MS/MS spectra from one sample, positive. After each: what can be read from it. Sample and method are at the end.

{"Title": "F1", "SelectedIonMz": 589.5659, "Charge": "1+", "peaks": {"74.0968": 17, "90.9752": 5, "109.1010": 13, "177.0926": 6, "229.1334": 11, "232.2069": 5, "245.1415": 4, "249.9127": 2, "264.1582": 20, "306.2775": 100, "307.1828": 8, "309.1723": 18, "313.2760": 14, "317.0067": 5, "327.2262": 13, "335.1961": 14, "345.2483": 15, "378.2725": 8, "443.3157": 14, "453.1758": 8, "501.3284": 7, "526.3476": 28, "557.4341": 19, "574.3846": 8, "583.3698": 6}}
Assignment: By mass alone: 109.1010 C8H13+, 74.0968 C4H12N+. RT 498 s.

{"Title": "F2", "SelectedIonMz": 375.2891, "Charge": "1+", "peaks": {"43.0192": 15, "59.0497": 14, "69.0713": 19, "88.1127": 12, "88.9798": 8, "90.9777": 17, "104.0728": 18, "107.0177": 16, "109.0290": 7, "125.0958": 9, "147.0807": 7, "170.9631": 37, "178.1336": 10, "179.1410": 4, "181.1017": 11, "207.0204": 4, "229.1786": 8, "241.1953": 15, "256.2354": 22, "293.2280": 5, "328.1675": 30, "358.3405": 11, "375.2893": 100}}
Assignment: By mass alone: 109.0290 C6H5O2+, 88.1127 C5H14N+, 59.0497 C3H7O+. RT 503 s.

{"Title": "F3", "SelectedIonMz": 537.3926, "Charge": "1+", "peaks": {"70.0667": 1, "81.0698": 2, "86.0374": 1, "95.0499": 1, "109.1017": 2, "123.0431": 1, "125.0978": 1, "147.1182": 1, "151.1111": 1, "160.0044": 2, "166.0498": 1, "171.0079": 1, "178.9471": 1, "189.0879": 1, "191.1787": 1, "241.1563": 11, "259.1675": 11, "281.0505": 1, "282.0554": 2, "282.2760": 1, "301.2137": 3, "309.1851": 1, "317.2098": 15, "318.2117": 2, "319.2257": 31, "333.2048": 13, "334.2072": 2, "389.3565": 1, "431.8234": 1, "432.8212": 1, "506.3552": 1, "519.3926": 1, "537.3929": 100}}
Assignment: By mass alone: 109.1017 C8H13+, 81.0698 C6H9+. RT 504 s.

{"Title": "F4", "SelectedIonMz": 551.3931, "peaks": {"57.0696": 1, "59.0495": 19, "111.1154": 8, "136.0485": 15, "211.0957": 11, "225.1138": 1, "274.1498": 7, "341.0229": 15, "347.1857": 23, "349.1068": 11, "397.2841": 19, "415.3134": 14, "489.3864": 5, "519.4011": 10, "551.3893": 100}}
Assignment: By mass alone: 59.0495 C3H7O+, 57.0696 C4H9+. RT 508 s.

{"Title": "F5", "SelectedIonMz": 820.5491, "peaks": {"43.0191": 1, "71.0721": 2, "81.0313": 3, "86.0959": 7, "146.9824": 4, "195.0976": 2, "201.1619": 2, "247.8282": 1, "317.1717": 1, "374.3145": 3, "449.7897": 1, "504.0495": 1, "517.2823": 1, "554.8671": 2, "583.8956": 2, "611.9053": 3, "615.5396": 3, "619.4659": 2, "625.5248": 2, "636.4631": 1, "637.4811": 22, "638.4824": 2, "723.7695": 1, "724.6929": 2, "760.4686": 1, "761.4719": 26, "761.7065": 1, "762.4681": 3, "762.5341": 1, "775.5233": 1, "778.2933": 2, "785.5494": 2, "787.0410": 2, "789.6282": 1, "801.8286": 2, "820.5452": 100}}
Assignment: Ion C44H80NNaO9P+, likely [M+Na]+ of C44H80NO9P; structure open. Class: Glycerophospholipids. RT 512 s.

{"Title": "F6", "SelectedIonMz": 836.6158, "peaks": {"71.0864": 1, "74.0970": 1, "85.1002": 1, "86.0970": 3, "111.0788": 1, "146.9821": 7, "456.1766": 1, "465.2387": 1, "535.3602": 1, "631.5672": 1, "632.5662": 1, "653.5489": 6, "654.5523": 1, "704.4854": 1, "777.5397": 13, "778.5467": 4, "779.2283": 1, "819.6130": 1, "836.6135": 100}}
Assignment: Best ion formula, uncertain: C46H88NNaO8P+. Class: Glycerophospholipids. RT 521 s.

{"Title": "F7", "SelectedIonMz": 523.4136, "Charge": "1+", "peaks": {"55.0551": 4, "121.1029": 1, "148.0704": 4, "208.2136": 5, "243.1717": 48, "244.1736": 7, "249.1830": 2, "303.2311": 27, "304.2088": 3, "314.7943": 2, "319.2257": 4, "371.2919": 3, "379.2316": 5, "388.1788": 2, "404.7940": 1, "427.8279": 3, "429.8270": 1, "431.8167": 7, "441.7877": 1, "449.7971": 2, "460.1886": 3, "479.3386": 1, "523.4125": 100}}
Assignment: Formula candidates: C30H55N2O5+ (44% of fragment height). By mass alone: 55.0551 C4H7+. RT 531 s.

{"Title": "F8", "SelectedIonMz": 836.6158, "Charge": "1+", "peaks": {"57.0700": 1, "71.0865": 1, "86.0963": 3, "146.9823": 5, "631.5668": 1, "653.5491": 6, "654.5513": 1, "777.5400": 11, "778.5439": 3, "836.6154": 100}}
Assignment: Best ion formula, uncertain: C46H88NNaO8P+. Class: Glycerophospholipids. RT 548 s.

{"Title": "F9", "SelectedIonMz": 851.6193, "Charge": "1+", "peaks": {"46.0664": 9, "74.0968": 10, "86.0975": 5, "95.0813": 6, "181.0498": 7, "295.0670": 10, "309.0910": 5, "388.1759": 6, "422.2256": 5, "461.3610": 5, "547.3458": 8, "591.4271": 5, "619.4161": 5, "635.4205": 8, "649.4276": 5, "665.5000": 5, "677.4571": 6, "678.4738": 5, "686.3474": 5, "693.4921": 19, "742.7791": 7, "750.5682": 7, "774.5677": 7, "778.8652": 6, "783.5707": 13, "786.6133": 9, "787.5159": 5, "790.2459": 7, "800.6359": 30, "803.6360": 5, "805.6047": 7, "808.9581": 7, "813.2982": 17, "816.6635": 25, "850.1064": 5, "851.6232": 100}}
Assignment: By mass alone: 86.0975 C5H12N+, 74.0968 C4H12N+. Possible markers: 86.0975 (leucine or isoleucine immonium). RT 560 s.

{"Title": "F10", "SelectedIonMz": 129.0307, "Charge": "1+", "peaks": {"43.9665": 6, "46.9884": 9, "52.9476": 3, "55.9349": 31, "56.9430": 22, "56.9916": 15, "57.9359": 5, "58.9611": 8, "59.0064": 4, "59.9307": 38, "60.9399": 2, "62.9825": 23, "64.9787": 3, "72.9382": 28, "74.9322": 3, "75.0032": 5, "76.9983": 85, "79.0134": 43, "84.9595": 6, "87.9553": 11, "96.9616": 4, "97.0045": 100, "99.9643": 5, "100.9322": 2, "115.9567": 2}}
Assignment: Formula candidates: C4H5N2O3+ (31% of fragment height). Neutral losses: CH4O to 97.0045. RT 573 s.

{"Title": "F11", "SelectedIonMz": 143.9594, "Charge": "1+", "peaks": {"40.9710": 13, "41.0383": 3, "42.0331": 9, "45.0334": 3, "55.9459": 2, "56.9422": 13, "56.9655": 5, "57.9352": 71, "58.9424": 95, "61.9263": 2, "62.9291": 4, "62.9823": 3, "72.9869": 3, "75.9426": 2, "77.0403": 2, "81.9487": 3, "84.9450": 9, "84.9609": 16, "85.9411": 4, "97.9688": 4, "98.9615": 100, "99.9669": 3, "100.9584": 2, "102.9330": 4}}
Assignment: Reads as inorganic or metal-containing ion. RT 576 s.

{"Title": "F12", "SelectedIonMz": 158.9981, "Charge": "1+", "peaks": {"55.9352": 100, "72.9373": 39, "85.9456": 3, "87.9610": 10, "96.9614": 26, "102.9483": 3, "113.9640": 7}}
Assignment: Reads as inorganic or metal-containing ion. RT 579 s.

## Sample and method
Method: positive ESI, C18, iterative data-dependent MS/MS, collision energy 20 eV
Run type: pooled QC
Study: Apple Fruit Methanolic Extraction of Metabolites - Data Dependent LC-MSMS
Repository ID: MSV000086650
